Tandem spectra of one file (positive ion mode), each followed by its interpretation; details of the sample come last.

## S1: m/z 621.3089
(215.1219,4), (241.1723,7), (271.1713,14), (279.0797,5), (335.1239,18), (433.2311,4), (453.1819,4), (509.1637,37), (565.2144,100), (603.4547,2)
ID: Composition C33H51O7P2+; not identified further. A better scan would help confirm this. Some main peaks are unassigned, so the spectrum may be mixed. Retention time: 12.5 min.

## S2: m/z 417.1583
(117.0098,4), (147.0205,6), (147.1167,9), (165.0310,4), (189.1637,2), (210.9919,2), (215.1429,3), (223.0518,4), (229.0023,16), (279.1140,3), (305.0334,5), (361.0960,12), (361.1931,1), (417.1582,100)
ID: Ion C19H31O6P2+, likely [M+H]+ of C19H30O6P2; structure open. (p = 0.81). Retention time: 12.5 min.
Assigned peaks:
- 147.0205: C5H8O3P+
- 147.1167: C11H15+
- 189.1637: C14H21+
- 210.9919: C5H9O5P2+
- 215.1429: C15H19O+
- 223.0518: C11H12O3P+
- 229.0023: C5H11O6P2+
- 279.1140: C15H20O3P+
- 305.0334: C11H15O6P2+
- 361.0960: C15H23O6P2+
- 417.1582: C19H31O6P2+ (precursor)
Chance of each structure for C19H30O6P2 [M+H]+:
- CC(C)(C)c1ccc(OP2OCC3(COP(O)OC3)CO2)c(C(C)(C)C)c1, p=0.51
- other, p=0.49

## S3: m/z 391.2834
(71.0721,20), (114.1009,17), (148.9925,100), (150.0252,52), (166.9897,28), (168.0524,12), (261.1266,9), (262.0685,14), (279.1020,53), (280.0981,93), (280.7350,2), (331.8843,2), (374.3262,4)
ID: Tentative composition C24H39O4+. A better scan would help confirm this. Some main peaks are unassigned, so the spectrum may be mixed. Retention time: 12.6 min.

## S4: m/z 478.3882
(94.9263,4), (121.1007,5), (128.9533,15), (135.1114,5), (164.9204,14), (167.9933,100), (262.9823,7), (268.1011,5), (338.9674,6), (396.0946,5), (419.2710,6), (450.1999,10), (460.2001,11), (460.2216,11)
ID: Tentative composition C29H52NO4+. A better scan would help confirm this. Some main peaks are unassigned, so the spectrum may be mixed. Retention time: 12.6 min.

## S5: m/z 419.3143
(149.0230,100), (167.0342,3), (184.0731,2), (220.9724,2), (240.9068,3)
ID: Ion C26H43O4+, likely [M+H]+ of C26H42O4; structure open. Likely class: Benzene and substituted derivatives. (p = 0.82). Retention time: 12.7 min.
Assigned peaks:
- 149.0230: C8H5O3+
Chance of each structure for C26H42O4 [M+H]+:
- Diisononyl phthalate, CC(C)CCCCCCOC(=O)c1ccccc1C(=O)OCCCCCCC(C)C, p=0.14
- CCCCC(C)COC(=O)c1ccccc1C(=O)OCCC(C)CC(C)CCCC, p=0.11
- Octyl decyl phthalate, CCCCCCCCCCOC(=O)c1ccccc1C(=O)OCCCCCCCC, p=0.07
- Dinonyl phthalate, CCCCCCCCCOC(=O)c1ccccc1C(=O)OCCCCCCCCC, p=0.06
- 2-octadecoxycarbonylbenzoic acid, CCCCCCCCCCCCCCCCCCOC(=O)c1ccccc1C(=O)O, p=0.03
- other, p=0.59

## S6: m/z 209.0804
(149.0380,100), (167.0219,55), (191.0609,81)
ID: Tentative composition C11H13O4+. A better scan would help confirm this. Some main peaks are unassigned, so the spectrum may be mixed. Retention time: 12.8 min.

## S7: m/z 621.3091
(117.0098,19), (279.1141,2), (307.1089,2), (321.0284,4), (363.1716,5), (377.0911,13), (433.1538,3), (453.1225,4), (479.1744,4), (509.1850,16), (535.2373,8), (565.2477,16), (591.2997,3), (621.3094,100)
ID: Ion C33H51O7P2+, likely [M+H]+ of C33H50O7P2; structure open. A better scan would help confirm this. (p = 0.89). Retention time: 12.9 min.
Assigned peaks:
- 279.1141: C15H20O3P+
- 307.1089: C16H20O4P+
- 321.0284: C11H15O7P2+
- 363.1716: C20H28O4P+
- 377.0911: C15H23O7P2+
- 433.1538: C19H31O7P2+
- 453.1225: C21H27O7P2+
- 479.1744: C24H33O6P2+
- 509.1850: C25H35O7P2+
- 535.2373: C28H41O6P2+
- 565.2477: C29H43O7P2+
- 591.2997: C32H49O6P2+
- 621.3094: C33H51O7P2+ (precursor)
Chance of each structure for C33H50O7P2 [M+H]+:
- CC(C)(C)c1ccc(OP2OCC3(CO2)COP(=O)(Oc2ccc(C(C)(C)C)cc2C(C)(C)C)OC3)c(C(C)(C)C)c1, p=0.29
- CC(C)(C)c1ccc(OP2(=O)OCC3(CO2)COP(=O)(c2ccc(C(C)(C)C)cc2C(C)(C)C)OC3)c(C(C)(C)C)c1 (in silico), p=0.03
- other, p=0.68

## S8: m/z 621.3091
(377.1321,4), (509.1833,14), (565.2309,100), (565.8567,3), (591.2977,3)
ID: Composition C33H51O7P2+; not identified further. A better scan would help confirm this. Some main peaks are unassigned, so the spectrum may be mixed. Retention time: 12.9 min.

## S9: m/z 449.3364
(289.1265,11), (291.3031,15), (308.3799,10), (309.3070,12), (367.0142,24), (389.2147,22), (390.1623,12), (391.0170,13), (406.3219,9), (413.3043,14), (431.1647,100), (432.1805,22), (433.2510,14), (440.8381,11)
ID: Tentative composition C26H45N2O4+. A better scan would help confirm this. Some main peaks are unassigned, so the spectrum may be mixed. Retention time: 12.9 min.

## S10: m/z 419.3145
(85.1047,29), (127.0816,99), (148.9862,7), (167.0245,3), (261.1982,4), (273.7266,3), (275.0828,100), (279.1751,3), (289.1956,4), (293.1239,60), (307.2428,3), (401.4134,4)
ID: Composition C26H43O4+; not identified further. A better scan would help confirm this. Some main peaks are unassigned, so the spectrum may be mixed. Retention time: 12.9 min.

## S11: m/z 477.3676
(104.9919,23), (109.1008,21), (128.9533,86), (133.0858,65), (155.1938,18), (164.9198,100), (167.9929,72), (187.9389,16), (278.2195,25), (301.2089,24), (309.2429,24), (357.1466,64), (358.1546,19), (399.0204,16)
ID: By mass alone: 133.0858 C6H13O3+, 109.1008 C8H13+. Retention time: 13.0 min.

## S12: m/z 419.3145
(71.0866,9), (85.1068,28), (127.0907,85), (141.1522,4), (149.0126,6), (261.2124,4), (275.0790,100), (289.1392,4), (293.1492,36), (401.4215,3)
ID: Composition C26H43O4+; not identified further. A better scan would help confirm this. Some main peaks are unassigned, so the spectrum may be mixed. Retention time: 13.0 min.

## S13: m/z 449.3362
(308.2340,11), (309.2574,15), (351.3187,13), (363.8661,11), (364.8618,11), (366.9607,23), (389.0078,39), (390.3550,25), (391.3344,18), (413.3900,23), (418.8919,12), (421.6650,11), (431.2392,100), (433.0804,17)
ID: Tentative composition C26H45N2O4+. A better scan would help confirm this. Some main peaks are unassigned, so the spectrum may be mixed. Retention time: 13.1 min.

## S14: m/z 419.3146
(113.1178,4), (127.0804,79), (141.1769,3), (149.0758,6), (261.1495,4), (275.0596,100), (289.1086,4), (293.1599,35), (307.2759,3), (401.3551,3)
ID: Composition C26H43O4+; not identified further. A better scan would help confirm this. Some main peaks are unassigned, so the spectrum may be mixed. Retention time: 13.2 min.

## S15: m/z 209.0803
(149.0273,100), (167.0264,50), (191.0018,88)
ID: Composition C11H13O4+; not identified further. A better scan would help confirm this. Some main peaks are unassigned, so the spectrum may be mixed. Retention time: 13.3 min.

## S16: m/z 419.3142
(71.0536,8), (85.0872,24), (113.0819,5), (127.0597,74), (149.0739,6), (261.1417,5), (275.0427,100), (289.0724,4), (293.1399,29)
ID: Composition C26H43O4+; not identified further. A better scan would help confirm this. Some main peaks are unassigned, so the spectrum may be mixed. Retention time: 13.4 min.

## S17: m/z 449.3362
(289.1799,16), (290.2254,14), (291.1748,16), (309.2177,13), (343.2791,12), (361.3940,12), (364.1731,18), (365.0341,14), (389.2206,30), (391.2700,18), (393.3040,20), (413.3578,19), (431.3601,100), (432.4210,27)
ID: Tentative composition C26H45N2O4+. A better scan would help confirm this. Some main peaks are unassigned, so the spectrum may be mixed. Retention time: 13.5 min.

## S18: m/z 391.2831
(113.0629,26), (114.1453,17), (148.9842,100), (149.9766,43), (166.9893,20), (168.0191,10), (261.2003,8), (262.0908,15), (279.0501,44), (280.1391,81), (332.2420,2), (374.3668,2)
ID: Tentative composition C24H39O4+. A better scan would help confirm this. Some main peaks are unassigned, so the spectrum may be mixed. Retention time: 13.6 min.

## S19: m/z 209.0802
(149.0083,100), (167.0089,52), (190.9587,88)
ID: Tentative composition C11H13O4+. Some main peaks are unassigned, so the spectrum may be mixed. Retention time: 13.7 min.

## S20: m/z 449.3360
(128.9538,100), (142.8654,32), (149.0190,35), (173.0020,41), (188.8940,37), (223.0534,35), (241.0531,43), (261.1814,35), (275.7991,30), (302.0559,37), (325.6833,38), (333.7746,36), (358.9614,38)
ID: Tentative composition C26H45N2O4+. A better scan would help confirm this. Retention time: 13.7 min.

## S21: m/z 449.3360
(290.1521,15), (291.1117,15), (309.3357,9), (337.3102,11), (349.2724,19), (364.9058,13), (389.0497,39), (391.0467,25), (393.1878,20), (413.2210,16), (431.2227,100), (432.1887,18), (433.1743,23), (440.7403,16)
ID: Tentative composition C26H45N2O4+. A better scan would help confirm this. Some main peaks are unassigned, so the spectrum may be mixed. Retention time: 13.7 min.

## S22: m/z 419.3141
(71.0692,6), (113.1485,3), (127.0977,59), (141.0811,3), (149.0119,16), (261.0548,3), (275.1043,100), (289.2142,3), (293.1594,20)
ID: Composition C26H43O4+; not identified further. A better scan would help confirm this. Some main peaks are unassigned, so the spectrum may be mixed. Retention time: 13.8 min.

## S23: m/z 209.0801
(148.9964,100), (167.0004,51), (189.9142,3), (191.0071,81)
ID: Tentative composition C11H13O4+. Some main peaks are unassigned, so the spectrum may be mixed. Retention time: 13.9 min.

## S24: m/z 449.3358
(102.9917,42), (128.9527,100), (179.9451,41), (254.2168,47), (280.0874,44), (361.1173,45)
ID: Tentative composition C26H45N2O4+. A better scan would help confirm this. Retention time: 13.9 min.

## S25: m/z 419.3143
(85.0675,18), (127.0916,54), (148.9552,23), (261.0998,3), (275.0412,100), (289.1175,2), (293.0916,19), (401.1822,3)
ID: Composition C26H43O4+; not identified further. A better scan would help confirm this. Some main peaks are unassigned, so the spectrum may be mixed. Retention time: 14.0 min.

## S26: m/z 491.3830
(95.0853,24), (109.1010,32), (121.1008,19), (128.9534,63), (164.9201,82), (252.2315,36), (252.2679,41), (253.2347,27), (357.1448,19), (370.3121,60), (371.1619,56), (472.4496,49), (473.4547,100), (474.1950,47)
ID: By mass alone: 121.1008 C9H13+, 109.1010 C8H13+, 95.0853 C7H11+. Retention time: 14.1 min.

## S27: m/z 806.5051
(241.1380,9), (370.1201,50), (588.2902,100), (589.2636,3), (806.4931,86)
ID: Tentative composition C48H69N3NaO6+. A better scan would help confirm this. Retention time: 14.1 min.

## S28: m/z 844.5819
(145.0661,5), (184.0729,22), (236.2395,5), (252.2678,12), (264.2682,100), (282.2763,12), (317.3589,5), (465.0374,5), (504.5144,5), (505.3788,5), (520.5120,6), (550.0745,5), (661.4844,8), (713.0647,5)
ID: Likely the lipid PE 44:8 (C49H82NO8P, [M+H]+). A better scan would help confirm this. (p = 0.71). Retention time: 14.1 min.
Assigned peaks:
- 184.0729: C5H15NO4P+
- 252.2678: C17H34N+
- 264.2682: C18H34N+
- 504.5144: C34H66NO+
- 505.3788: C31H54O3P+

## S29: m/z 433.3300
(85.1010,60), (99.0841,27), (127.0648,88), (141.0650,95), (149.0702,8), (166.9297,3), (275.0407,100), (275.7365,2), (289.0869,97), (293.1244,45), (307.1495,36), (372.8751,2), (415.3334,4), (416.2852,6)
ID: Tentative composition C27H45O4+. A better scan would help confirm this. Some main peaks are unassigned, so the spectrum may be mixed. Retention time: 14.2 min.

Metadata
Organism: Homo sapiens
Instrument: LTQ Velos ETD
Study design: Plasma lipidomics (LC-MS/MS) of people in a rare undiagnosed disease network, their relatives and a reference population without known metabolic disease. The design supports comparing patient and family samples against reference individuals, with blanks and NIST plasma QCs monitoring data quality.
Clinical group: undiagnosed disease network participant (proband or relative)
Method: LC-MS/MS lipidomics positive mode
Material: blood plasma
Study: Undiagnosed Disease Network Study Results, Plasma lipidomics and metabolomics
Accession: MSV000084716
